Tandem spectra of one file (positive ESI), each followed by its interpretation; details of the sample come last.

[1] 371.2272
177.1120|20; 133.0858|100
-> [M+H]+ of C16H34O9, probably Octaethylene glycol, OCCOCCOCCOCCOCCOCCOCCOCCO. Estimated probability 0.83. RT 2.5 min.
Annotated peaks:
  133.0858 C6H13O3+
  177.1120 C8H17O4+
Structure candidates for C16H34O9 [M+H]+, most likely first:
  Octaethylene glycol, OCCOCCOCCOCCOCCOCCOCCOCCO: 83%
  other: 17%

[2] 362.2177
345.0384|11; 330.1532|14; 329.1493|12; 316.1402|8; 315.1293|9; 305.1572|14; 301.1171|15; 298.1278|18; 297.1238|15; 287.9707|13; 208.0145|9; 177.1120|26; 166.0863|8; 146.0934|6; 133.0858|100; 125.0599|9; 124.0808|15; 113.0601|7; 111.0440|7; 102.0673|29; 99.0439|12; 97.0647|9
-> Ion formula probably C17H32NO7+. This scan alone may not settle the call. Estimated probability 0.54. RT 2.2 min.
Annotated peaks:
  97.0647 C6H9O+
  99.0439 C5H7O2+
  111.0440 C6H7O2+
  113.0601 C6H9O2+
  125.0599 C7H9O2+
  133.0858 C6H13O3+
  166.0863 C9H12NO2+
  177.1120 C8H17O4+

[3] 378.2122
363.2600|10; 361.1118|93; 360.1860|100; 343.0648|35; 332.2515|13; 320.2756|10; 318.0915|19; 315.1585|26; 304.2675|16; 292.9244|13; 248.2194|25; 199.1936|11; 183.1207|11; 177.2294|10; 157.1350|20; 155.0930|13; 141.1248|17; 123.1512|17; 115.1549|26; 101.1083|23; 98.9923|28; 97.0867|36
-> Ion formula probably C17H32NO8+. This scan alone may not settle the call. Some main peaks are unassigned, so the spectrum may be mixed. RT 2.0 min.

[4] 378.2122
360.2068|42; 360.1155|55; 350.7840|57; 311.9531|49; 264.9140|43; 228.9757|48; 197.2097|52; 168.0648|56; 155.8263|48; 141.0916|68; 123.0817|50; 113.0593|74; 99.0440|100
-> Ion formula probably C17H32NO8+. This scan alone may not settle the call. RT 2.0 min.

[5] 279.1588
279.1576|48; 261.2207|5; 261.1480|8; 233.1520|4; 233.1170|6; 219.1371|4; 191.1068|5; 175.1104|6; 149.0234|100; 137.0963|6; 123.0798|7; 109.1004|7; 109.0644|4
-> Likely formula C16H22O4 ([M+H]+, ion C16H23O4+). Estimated probability 1.00. RT 2.0 min.
Annotated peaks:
  109.0644 C7H9O+
  109.1004 C8H13+
  123.0798 C8H11O+
  137.0963 C9H13O+
  149.0234 C8H5O3+
  191.1068 C12H15O2+ (C4H8O2 lost)
  219.1371 C14H19O2+ (C2H4O2 lost)
  233.1170 C14H17O3+ (C2H6O lost)
  261.1480 C16H21O3+ (H2O lost)
  279.1576 precursor
Structure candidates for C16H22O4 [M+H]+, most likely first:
  Dibutyl phthalate, CCCCOC(=O)c1ccccc1C(=O)OCCCC: 28%
  Diisobutyl phthalate, CC(C)COC(=O)c1ccccc1C(=O)OCC(C)C: 6%
  Octyl hydrogen phthalate, CCCCCCCCOC(=O)c1ccccc1C(=O)O: 4%
  CC(=O)OCc1c(C)c(C)c(C)c(C)c1COC(C)=O: 3%
  other: 59%

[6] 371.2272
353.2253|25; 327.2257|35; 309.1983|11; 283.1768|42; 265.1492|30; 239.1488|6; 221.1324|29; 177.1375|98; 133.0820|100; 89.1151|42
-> Ion formula C16H35O9+; adduct and structure open. This scan alone may not settle the call. Some main peaks are unassigned, so the spectrum may be mixed. RT 2.3 min.

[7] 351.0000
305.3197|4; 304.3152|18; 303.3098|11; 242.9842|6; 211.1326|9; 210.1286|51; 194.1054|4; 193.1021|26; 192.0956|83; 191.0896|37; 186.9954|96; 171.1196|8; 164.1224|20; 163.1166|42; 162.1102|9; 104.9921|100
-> Likely salt cluster ion: C8H12O8Na5+. This scan alone may not settle the call. Estimated probability 0.88. RT 2.8 min.

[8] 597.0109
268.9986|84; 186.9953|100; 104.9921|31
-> Likely salt cluster ion: C14H21O14Na8+. Estimated probability 0.94. RT 2.6 min.

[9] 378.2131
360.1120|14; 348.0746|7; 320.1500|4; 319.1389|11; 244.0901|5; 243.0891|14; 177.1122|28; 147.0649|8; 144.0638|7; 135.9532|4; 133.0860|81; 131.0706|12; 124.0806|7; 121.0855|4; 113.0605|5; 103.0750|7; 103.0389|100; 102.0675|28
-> Ion formula probably C17H32NO8+. This scan alone may not settle the call. Estimated probability 0.72. RT 2.2 min.
Annotated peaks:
  103.0389 C4H7O3+
  103.0750 C5H11O2+
  113.0605 C6H9O2+
  121.0855 C5H13O3+
  131.0706 C6H11O3+
  133.0860 C6H13O3+
  147.0649 C6H11O4+
  177.1122 C8H17O4+
  319.1389 C14H23O8+ (C3H9N lost)

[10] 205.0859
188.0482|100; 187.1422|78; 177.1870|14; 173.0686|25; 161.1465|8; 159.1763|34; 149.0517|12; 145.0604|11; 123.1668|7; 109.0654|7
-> Ion formula probably C12H13O3+. This scan alone may not settle the call. Some main peaks are unassigned, so the spectrum may be mixed. RT 2.2 min.

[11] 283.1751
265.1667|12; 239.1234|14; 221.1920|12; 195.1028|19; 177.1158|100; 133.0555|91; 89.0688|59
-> Ion formula C12H27O7+; adduct and structure open. This scan alone may not settle the call. Some main peaks are unassigned, so the spectrum may be mixed. RT 2.5 min.

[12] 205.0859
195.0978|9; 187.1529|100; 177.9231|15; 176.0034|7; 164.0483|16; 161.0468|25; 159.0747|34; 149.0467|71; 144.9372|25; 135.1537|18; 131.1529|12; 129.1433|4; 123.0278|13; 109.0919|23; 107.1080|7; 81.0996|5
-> Ion formula probably C12H13O3+. This scan alone may not settle the call. Some main peaks are unassigned, so the spectrum may be mixed. RT 2.0 min.

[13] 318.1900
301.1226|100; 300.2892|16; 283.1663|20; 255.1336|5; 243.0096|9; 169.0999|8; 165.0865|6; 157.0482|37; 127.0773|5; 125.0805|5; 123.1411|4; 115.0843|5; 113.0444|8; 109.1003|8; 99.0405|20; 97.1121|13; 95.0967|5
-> Ion formula C15H28NO6+; adduct and structure open. This scan alone may not settle the call. Some main peaks are unassigned, so the spectrum may be mixed. RT 2.0 min.

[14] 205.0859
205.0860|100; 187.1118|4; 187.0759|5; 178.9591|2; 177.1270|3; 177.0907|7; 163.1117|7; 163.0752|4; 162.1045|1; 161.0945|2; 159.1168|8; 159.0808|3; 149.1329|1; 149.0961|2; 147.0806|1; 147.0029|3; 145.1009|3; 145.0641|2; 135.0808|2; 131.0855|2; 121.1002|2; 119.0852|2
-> Ion formula probably C12H13O3+. RT 2.0 min.

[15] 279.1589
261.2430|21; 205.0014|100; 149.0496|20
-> Ion formula C16H23O4+; adduct and structure open. This scan alone may not settle the call. Some main peaks are unassigned, so the spectrum may be mixed. RT 1.9 min.

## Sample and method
Instrument: LTQ Velos ETD
Run type: pooled QC
Method: lipidomics LC-MS/MS positive mode
Study: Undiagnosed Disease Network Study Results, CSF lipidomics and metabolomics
